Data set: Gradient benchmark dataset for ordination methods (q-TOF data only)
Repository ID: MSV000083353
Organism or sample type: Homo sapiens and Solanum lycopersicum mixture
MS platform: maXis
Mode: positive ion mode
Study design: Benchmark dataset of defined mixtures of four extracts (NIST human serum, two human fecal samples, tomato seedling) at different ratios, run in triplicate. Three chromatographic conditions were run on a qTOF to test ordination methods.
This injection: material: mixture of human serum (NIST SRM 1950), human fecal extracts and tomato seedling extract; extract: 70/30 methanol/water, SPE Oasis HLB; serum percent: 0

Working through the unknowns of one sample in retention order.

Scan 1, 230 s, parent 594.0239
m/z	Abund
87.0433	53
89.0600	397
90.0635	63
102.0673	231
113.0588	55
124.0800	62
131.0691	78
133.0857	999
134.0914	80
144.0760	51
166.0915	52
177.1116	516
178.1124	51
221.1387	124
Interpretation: Small ions: 144.0760 C5H10N3O2+, 133.0857 C6H13O3+, 89.0600 C4H9O2+, 87.0433 C4H7O2+. Commonly read as 133.0857 (polyethylene glycol unit), 89.0600 (polyethylene glycol unit), though other structures fit.

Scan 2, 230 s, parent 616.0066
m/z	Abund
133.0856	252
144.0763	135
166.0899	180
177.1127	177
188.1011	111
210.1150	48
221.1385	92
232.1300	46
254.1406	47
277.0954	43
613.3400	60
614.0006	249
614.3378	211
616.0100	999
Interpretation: Small ions: 144.0763 C5H10N3O2+, 133.0856 C6H13O3+. Commonly read as 133.0856 (polyethylene glycol unit), though other structures fit.

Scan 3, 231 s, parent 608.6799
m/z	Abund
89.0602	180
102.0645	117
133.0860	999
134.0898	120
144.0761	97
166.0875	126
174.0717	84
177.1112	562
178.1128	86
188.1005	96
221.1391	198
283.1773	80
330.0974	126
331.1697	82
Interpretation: Small ions: 144.0761 C5H10N3O2+, 133.0860 C6H13O3+. Commonly read as 133.0860 (polyethylene glycol unit), though other structures fit.

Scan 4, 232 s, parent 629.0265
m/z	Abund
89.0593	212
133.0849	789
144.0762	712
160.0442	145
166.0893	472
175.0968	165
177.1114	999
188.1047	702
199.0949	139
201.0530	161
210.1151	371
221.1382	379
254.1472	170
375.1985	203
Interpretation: Small ions: 144.0762 C5H10N3O2+, 89.0593 C4H9O2+. Commonly read as 89.0593 (polyethylene glycol unit), though other structures fit.

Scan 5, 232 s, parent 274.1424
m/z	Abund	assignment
105.0706	93	C8H9+
115.0537	382	C9H7+
123.0433	120	C7H7O2+
133.0617	154
143.0478	146	C10H7O+
147.0460	307
148.0763	82
151.0968	175
152.1035	165
161.0621	275
171.0430	147	C11H7O2+
189.0538	999	C11H9O3+ loss of C5H11N
190.0537	74
211.0650	110
Interpretation: Ion formula probably C16H20NO3+. This scan alone may not settle the call. Estimated probability 0.56.

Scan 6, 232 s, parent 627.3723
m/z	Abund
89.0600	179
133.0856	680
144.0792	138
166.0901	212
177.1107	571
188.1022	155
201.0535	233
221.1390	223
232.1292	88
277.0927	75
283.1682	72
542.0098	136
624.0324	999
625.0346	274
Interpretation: Small ions: 133.0856 C6H13O3+, 89.0600 C4H9O2+. Commonly read as 133.0856 (polyethylene glycol unit), 89.0600 (polyethylene glycol unit), though other structures fit.

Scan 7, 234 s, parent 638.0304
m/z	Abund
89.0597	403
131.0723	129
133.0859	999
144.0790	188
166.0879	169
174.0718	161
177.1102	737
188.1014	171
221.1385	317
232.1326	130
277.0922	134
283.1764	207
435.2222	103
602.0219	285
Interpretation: Small ions: 133.0859 C6H13O3+, 89.0597 C4H9O2+. Commonly read as 133.0859 (polyethylene glycol unit), 89.0597 (polyethylene glycol unit), though other structures fit.

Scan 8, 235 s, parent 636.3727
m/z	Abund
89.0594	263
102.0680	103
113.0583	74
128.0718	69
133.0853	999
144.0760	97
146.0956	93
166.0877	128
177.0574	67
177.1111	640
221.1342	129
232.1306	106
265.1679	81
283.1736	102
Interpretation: Small ions: 146.0956 C10H12N+, 144.0760 C5H10N3O2+, 133.0853 C6H13O3+, 89.0594 C4H9O2+. Commonly read as 133.0853 (polyethylene glycol unit), 89.0594 (polyethylene glycol unit), though other structures fit.

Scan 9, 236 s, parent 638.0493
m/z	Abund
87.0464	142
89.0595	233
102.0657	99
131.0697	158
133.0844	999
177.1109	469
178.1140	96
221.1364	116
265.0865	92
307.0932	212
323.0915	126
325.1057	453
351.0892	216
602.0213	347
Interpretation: Small ions: 131.0697 C6H11O3+, 102.0657 C3H8N3O+, 89.0595 C4H9O2+. Commonly read as 89.0595 (polyethylene glycol unit), though other structures fit.

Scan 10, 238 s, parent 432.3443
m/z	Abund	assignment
112.0755	178	C6H10NO+
161.1314	79	C12H17+
255.2105	56	C19H27+
273.2206	72	C19H29O+
414.3362	999	C27H44NO2+ loss of H2O
415.3379	294
416.3487	128
Interpretation: [M+H]+ of C27H45NO3; a weak lead is CC1CNC2C(C)C3C(CC4C5CCC6CC(O)CCC6(C)C5CCC43C)OC2(O)C1 or something close to it. Class: Steroids and steroid derivatives. Estimated probability 0.51.
Ranked candidates for C27H45NO3 [M+H]+: CC1CNC2C(C)C3C(CC4C5CCC6CC(O)CCC6(C)C5CCC43C)OC2(O)C1: 0.24 | CC1CNC2(CC1O)OC1CC3C4CCC5CC(O)CCC5(C)C4CCC3(C)C1C2C: 0.06 | Peimine, CC1CCC2N(C1)CC1C3CC4C(CC(O)C5CC(O)CCC54C)C3CCC1C2(C)O: 0.03 | something else: 0.67

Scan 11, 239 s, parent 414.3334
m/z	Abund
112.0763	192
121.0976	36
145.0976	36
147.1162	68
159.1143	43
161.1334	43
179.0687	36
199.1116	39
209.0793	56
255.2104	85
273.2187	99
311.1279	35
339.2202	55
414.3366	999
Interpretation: Likely formula C27H43NO2 ([M+H]+, ion C27H44NO2+).

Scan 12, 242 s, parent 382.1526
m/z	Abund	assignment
182.0493	999	C6H8N5S+
183.0507	70
184.0462	41	C5H6N5O3+
194.0486	225
250.1122	387	C11H16N5S+ (piece *n1cnc2c(NCC=C(C)C)nc(SC)nc21)
251.1147	50
Interpretation: Likely CSc1nc(NCC=C(C)C)c2ncn(C3OC(CO)C(O)C3O)c2n1 (C16H23N5O4S, [M+H]+). Class: Purine nucleosides. Estimated probability 0.77.
Ranked candidates for C16H23N5O4S [M+H]+: CSc1nc(NCC=C(C)C)c2ncn(C3OC(CO)C(O)C3O)c2n1: 0.77 | something else: 0.23

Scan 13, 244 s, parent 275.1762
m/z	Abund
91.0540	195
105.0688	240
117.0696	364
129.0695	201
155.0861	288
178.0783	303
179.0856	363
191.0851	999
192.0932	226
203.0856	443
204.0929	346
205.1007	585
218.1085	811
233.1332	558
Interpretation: Small ions: 129.0695 C10H9+, 117.0696 C9H9+, 91.0540 C7H7+. Commonly read as 91.0540 (benzyl or tropylium), though other structures fit.

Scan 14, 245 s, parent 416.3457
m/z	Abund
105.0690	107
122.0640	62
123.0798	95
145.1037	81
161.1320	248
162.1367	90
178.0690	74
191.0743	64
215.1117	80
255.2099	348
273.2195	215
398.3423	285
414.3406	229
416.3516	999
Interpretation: Small ions: 161.1320 C12H17+, 123.0798 C8H11O+.

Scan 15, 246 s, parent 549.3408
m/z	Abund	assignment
299.1749	457	C18H23N2O2+
300.1823	999	C18H24N2O2+•
301.1865	208
424.2594	100
425.2649	161	C25H35N3O3+•
426.2698	49
549.3432	166	precursor
Interpretation: Likely formula C32H44N4O4 ([M+H]+, ion C32H45N4O4+). Class: Tetrapyrroles and derivatives. This scan alone may not settle the call. Estimated probability 0.80.

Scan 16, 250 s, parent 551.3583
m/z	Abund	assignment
259.1809	47
299.1756	104	C18H23N2O2+
300.1819	235	C18H24N2O2+•
301.1891	629
302.1952	112
424.2676	64
425.2735	56
426.2740	999	C25H36N3O3+
427.2782	281
549.3586	41
551.3586	344	precursor
Interpretation: Ion formula probably C32H47N4O4+. Estimated probability 0.50.

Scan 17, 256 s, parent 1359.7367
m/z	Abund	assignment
187.1478	235	C14H19+
201.1631	247	C15H21+
203.1790	223	C15H23+
235.1323	371	C14H19O3+
391.2997	288	C28H39O+
409.3115	195
419.2933	190	C29H39O2+
435.2888	219	C29H39O3+
437.3045	999	C29H41O3+
438.3103	304
453.2980	351	C29H41O4+
455.3151	558	C29H43O4+
456.3187	190
481.2959	301
Interpretation: Likely Coreanoside F1, CC1CCC2(C(=O)OC3OC(CO)C(O)C(O)C3O)CCC3(C)C(=CCC4C5(C)CC(O)C(O)C(C)(C(=O)OC6C(O)CC7(C)C(CCC8(C)C7CC=C7C9C(C(=O)OC%10OC(CO)C(O)C(O)C%10O)(CCC(C)C9(C)O)CCC78C)C6(CO)C(=O)O)C5CCC43C)C2C1(C)O or a close isomer (C72H110O24, [M+H]+). Estimated probability 0.84.
Ranked candidates for C72H110O24 [M+H]+: Coreanoside F1, CC1CCC2(C(=O)OC3OC(CO)C(O)C(O)C3O)CCC3(C)C(=CCC4C5(C)CC(O)C(O)C(C)(C(=O)OC6C(O)CC7(C)C(CCC8(C)C7CC=C7C9C(C(=O)OC%10OC(CO)C(O)C(O)C%10O)(CCC(C)C9(C)O)CCC78C)C6(CO)C(=O)O)C5CCC43C)C2C1(C)O: 0.26 | CC1(C)CCC2(C(=O)OC3OC(CO)C(O)C(O)C3O)CCC3(C)C(=CCC4C5(C)CC(O)C(O)C(C)(C(=O)OC6C(O)CC7(C)C(CCC8(C)C7CC=C7C9C(O)C(C)(C)CCC9(C(=O)OC9OC(CO)C(O)C(O)C9O)CCC78C)C6(CO)C(=O)O)C5CCC43C)C2C1O: 0.07 | something else: 0.67

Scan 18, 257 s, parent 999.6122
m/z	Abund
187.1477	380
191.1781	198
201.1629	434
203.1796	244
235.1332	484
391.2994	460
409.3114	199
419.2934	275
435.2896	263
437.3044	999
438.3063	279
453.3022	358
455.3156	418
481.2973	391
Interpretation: No annotation.

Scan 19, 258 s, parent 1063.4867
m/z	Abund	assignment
133.0497	41	C5H9O4+
145.0490	96	C6H9O4+
163.0600	101	C6H11O5+
295.1015	84	C11H19O9+
325.1130	92	C12H21O10+
331.2272	83
427.2826	98	C27H39O4+
445.2934	999	C27H41O5+
446.2992	351
447.3007	46
607.3471	88	C33H51O10+
Interpretation: Likely formula C50H78O24 ([M+H]+, ion C50H79O24+). Class: Steroids and steroid derivatives. Estimated probability 0.97.
Ranked candidates for C50H78O24 [M+H]+: CC1CCC2(OC1)OC1CC3C4CCC5CC(OC6OC(CO)C(OC7OC(CO)C(O)C(OC8OCC(O)C(O)C8O)C7OC7OC(CO)C(O)C(O)C7O)C(O)C6O)C(O)CC5(C)C4=CC(=O)C3(C)C1C2C: 0.30 | something else: 0.70

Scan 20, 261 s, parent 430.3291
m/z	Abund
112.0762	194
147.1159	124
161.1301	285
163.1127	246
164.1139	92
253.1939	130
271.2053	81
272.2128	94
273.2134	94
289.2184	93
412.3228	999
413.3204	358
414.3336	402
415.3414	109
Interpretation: Ion formula C27H44NO3+; adduct and structure open. This scan alone may not settle the call.

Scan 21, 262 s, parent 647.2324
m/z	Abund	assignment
164.0757	85
263.0717	59
325.1165	61	C18H17N2O4+
327.1184	51
333.0791	53
337.1130	62	C14H20NNaO7+•
352.0988	51	C14H19NNaO8+
449.1917	79
450.2064	107	C30H28NO3+
490.1769	66
490.2117	54	C34H29NNaO+
522.2156	56	C35H31NaO3+•
645.4036	75
647.2341	999	precursor
Interpretation: Likely Grossamide or its isomer, COc1cc(C2Oc3c(OC)cc(C=CC(=O)NCCc4ccc(O)cc4)cc3C2C(=O)NCCc2ccc(O)cc2)ccc1O or a close isomer (C36H36N2O8, [M+Na]+). Another ion of the same compound would help confirm this. Estimated probability 0.73.

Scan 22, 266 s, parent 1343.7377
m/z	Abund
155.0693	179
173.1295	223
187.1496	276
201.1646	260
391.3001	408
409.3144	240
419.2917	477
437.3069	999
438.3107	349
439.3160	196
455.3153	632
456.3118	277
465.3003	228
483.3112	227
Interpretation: Ion formula probably C72H111O23+.

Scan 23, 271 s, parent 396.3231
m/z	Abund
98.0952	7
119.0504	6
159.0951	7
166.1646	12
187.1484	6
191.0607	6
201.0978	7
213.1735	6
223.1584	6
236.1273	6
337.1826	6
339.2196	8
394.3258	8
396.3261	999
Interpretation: Ion formula C27H42NO+; adduct and structure open. This scan alone may not settle the call.

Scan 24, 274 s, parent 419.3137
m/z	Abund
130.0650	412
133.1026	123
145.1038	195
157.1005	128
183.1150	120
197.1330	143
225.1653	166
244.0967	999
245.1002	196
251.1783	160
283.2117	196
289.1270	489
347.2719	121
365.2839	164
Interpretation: Ion formula probably C26H43O4+. This scan alone may not settle the call. Some main peaks are unassigned, so the spectrum may be mixed.

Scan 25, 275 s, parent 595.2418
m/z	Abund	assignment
128.1082	62
147.0454	240
164.0680	83
180.1000	124
201.0559	74
263.0720	85
267.0989	100
277.0817	177	C13H13N2O5+
293.0748	83
295.0955	999	C18H15O4+
296.0971	218
321.0744	276	C19H13O5+
322.0700	86	C18H12NO5+
432.1938	96	C30H26NO2+
Interpretation: Ion formula probably C35H35N2O7+. This scan alone may not settle the call. Estimated probability 0.66.
Ranked candidates for C35H34N2O7 [M+H]+: COc1cc(C2Oc3ccc(C=CC(=O)NCCc4ccc(O)cc4)cc3C2C(=O)NCCc2ccc(O)cc2)ccc1O: 0.19 | something else: 0.81

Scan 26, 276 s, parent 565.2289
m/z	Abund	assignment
121.0641	154	C8H9O+
164.0704	68	C9H10NO2+
171.0450	87
219.0796	84	C16H11O+
223.0733	42
237.0896	91	C16H13O2+
247.0758	281
248.0808	49
263.0697	176	C17H11O3+
265.0858	999	C17H13O3+
266.0871	231
291.0645	592	C18H11O4+
292.0683	122
402.1690	165	C25H24NO4+
Interpretation: [M+H]+ of C34H32N2O6; a weak lead is O=C(C=Cc1ccc2c(c1)C(C(=O)NCCc1ccc(O)cc1)C(c1ccc(O)cc1)O2)NCCc1ccc(O)cc1 or something close to it. Class: 2-arylbenzofuran flavonoids. Estimated probability 0.53.
Ranked candidates for C34H32N2O6 [M+H]+: O=C(C=Cc1ccc2c(c1)C(C(=O)NCCc1ccc(O)cc1)C(c1ccc(O)cc1)O2)NCCc1ccc(O)cc1: 0.49 | something else: 0.51

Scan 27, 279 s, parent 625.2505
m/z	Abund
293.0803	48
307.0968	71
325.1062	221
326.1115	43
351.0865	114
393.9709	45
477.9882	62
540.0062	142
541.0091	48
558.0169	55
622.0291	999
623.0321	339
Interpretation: Ion formula C36H37N2O8+; adduct and structure open. Some main peaks are unassigned, so the spectrum may be mixed.

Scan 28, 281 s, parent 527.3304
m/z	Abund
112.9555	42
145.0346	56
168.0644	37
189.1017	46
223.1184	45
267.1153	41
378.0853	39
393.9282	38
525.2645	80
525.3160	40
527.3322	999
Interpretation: Ion formula probably C30H48NaO6+. This scan alone may not settle the call.

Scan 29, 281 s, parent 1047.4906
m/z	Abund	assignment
145.0469	65
163.0593	103	C6H11O5+
295.1016	102	C11H19O9+
297.2237	59
315.2319	184	C21H31O2+
325.1110	45	C12H21O10+
411.2896	120	C27H39O3+
429.3002	999	C27H41O4+
430.3027	245
478.2984	47
573.3460	65
591.3556	206	C26H55O14+
592.3539	55
Interpretation: Likely formula C50H78O23 ([M+H]+, ion C50H79O23+). Class: Steroids and steroid derivatives. Estimated probability 0.92.
Ranked candidates for C50H78O23 [M+H]+: CC1CCC2(OC1)OC1CC3C4CCC5CC(OC6OC(CO)C(OC7OC(CO)C(O)C(OC8OCC(O)C(O)C8O)C7OC7OC(CO)C(O)C(O)C7O)C(O)C6O)CCC5(C)C4=CC(=O)C3(C)C1C2C: 0.30 | something else: 0.70
